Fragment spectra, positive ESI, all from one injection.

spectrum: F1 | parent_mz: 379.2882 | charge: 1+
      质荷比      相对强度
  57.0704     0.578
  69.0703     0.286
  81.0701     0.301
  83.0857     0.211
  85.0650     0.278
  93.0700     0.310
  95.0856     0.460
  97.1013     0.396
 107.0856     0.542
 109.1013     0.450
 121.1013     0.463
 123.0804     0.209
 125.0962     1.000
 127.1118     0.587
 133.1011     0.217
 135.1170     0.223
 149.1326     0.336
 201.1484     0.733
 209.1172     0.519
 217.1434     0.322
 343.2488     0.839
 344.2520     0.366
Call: By mass alone: 149.1326 C11H17+, 135.1170 C10H15+, 109.1013 C8H13+, 107.0856 C8H11+, 97.1013 C7H13+, 95.0856 C7H11+, 93.0700 C7H9+, 85.0650 C5H9O+, 83.0857 C6H11+, 81.0701 C6H9+, 69.0703 C5H9+, 57.0704 C4H9+. No confident formula. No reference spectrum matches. Retention time: 297 s.

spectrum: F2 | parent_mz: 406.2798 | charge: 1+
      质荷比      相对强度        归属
  55.0547     0.036
  57.0340     0.047  C3H5O+
  57.0704     0.229   C4H9+
  67.0546     0.053   C5H7+
  81.0700     0.024
  83.0857     0.050  C6H11+
  97.1013     0.181  C7H13+
 107.0856     0.063  C8H11+
 109.1013     0.070  C8H13+
 125.0961     0.310
 127.1118     0.207 C8H15O+
 135.0804     0.033
 145.1224     0.054 C8H17O2+
 153.0910     0.029
 171.1017     0.069 C9H15O3+
 189.1122     0.311 C9H17O4+
 201.1486     1.000 C11H21O3+
 202.1518     0.046
 227.1280     0.406
 245.1384     0.479 C12H21O5+
 246.1417     0.026
 371.2431     0.271 C20H35O6+
Call: Best ion formula, uncertain: C20H40NO7+. Retention time: 299 s.

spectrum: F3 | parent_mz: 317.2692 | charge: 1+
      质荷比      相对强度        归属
  55.0548     0.364   C4H7+
  57.0704     0.548   C4H9+
  67.0546     0.347   C5H7+
  69.0703     1.000   C5H9+
  71.0859     0.408  C5H11+
  81.0701     0.798   C6H9+
  83.0857     0.979  C6H11+
  93.0700     0.291   C7H9+
  95.0856     0.879  C7H11+
  97.1013     0.981  C7H13+
 107.0856     0.299  C8H11+
 109.1013     0.606  C8H13+
 111.1169     0.452  C8H15+
 119.0856     0.321  C9H11+
 121.1012     0.345
 123.1168     0.306  C9H15+
 133.1012     0.359
 135.1169     0.296 C10H15+
 147.1169     0.428 C11H15+
 161.1326     0.295 C12H17+
 245.2264     0.462 C18H29+
 263.2368     0.287 C18H31O+
Call: Likely 9,10-Dihydroxystearic acid, CCCCCCCCC(O)C(O)CCCCCCCC(=O)O or a close isomer (C18H36O4, [M+H]+). (p = 0.83). Retention time: 299 s.

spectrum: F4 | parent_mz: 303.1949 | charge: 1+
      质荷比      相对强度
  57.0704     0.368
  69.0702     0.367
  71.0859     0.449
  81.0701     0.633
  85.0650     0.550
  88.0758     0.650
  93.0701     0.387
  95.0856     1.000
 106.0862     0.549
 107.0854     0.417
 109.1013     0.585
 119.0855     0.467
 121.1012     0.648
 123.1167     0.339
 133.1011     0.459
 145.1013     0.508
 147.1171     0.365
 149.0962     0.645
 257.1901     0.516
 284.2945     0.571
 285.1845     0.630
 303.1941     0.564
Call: Neutral losses: H2O to 285.1845, CH2O2 to 257.1901. By mass alone: 147.1171 C11H15+, 145.1013 C11H13+, 123.1167 C9H15+, 119.0855 C9H11+, 109.1013 C8H13+, 107.0854 C8H11+, 95.0856 C7H11+, 93.0701 C7H9+, 88.0758 C4H10NO+, 85.0650 C5H9O+, 81.0701 C6H9+, 71.0859 C5H11+, 69.0702 C5H9+, 57.0704 C4H9+. No confident formula. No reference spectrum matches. Retention time: 297 s.

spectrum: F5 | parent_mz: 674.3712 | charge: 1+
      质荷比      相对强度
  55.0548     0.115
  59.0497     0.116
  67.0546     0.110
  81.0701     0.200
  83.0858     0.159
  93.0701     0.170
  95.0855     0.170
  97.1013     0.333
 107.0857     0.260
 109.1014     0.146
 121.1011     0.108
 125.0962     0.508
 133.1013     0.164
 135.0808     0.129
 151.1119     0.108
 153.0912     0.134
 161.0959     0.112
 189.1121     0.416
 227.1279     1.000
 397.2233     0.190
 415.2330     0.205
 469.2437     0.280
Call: By mass alone: 109.1014 C8H13+, 107.0857 C8H11+, 97.1013 C7H13+, 95.0855 C7H11+, 93.0701 C7H9+, 83.0858 C6H11+, 81.0701 C6H9+, 67.0546 C5H7+, 59.0497 C3H7O+, 55.0548 C4H7+. Ranked ion formulas (unconfirmed): C33H56NO13+ (100% of fragment height). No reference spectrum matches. Retention time: 297 s.

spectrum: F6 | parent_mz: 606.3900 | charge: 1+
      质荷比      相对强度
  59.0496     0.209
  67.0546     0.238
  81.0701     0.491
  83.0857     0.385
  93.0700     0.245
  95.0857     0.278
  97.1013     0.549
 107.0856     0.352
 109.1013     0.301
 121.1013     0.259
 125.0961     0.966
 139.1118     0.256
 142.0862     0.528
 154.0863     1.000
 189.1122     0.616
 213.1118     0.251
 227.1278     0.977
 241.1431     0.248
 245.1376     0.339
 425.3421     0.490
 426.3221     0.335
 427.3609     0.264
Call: By mass alone: 109.1013 C8H13+, 107.0856 C8H11+, 97.1013 C7H13+, 95.0857 C7H11+, 93.0700 C7H9+, 83.0857 C6H11+, 81.0701 C6H9+, 67.0546 C5H7+, 59.0496 C3H7O+. Ranked ion formulas (unconfirmed): C36H52N3O5+ (96% of fragment height). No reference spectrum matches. Retention time: 296 s.

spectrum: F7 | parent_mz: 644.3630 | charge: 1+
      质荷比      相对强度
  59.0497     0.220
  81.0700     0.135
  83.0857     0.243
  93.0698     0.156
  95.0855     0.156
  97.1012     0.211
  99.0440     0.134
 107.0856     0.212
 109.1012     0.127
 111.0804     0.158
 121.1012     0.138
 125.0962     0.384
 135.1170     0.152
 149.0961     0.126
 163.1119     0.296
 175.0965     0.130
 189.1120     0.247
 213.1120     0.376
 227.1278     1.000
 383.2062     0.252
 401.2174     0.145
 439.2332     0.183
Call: By mass alone: 135.1170 C10H15+, 109.1012 C8H13+, 107.0856 C8H11+, 97.1012 C7H13+, 95.0855 C7H11+, 93.0698 C7H9+, 83.0857 C6H11+, 81.0700 C6H9+, 59.0497 C3H7O+. Ranked ion formulas (unconfirmed): C32H54NO12+ (100% of fragment height). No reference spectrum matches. Retention time: 298 s.

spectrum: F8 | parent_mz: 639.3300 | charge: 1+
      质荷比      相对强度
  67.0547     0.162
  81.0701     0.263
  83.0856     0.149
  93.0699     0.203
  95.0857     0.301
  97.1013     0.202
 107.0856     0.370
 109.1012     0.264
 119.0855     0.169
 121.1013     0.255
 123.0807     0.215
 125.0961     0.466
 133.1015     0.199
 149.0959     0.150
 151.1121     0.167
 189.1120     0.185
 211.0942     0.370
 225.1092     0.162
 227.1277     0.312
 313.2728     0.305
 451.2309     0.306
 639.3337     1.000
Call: By mass alone: 151.1121 C10H15O+, 119.0855 C9H11+, 109.1012 C8H13+, 107.0856 C8H11+, 97.1013 C7H13+, 95.0857 C7H11+, 93.0699 C7H9+, 83.0856 C6H11+, 81.0701 C6H9+, 67.0547 C5H7+. No confident formula. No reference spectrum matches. Retention time: 297 s.

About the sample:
Organism: Homo sapiens
Mass spectrometer: Q Exactive
Method: C18 positive ESI, Q Exactive
Clinical group: healthy
Extract: ethanol-water (9:1)
Material: anal region
Project: Amerindians UrbanizationGradient
